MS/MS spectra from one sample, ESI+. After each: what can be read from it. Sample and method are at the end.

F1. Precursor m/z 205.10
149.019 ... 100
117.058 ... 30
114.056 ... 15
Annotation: Likely inorganic or metal-containing ion. A better scan would help confirm this. Estimated probability 0.78. The spectrum may be mixed. It comes off at 3.0 min.

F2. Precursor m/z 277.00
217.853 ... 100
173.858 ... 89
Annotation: Likely inorganic or metal-containing ion. Estimated probability 0.80. It comes off at 3.0 min.

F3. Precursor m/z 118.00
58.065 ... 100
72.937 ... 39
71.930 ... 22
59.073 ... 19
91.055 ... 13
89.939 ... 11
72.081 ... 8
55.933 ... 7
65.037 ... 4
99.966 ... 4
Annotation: Likely inorganic or metal-containing ion. Estimated probability 0.80. It comes off at 3.0 min.

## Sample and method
Species: Mus musculus
Acquired on: ABI Sciex 5600 TripleTOF
Preparation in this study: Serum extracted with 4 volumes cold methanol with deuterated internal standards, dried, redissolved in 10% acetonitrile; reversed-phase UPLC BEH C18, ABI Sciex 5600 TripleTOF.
Run details: genotype: Ahr heterozygous (Ahr+/-); material: serum; treatment: none (chow diet); chromatography: Reversed phase; ACQUITY UPLC BEH C18 (100 x 2.1mm,1.7um)
Project: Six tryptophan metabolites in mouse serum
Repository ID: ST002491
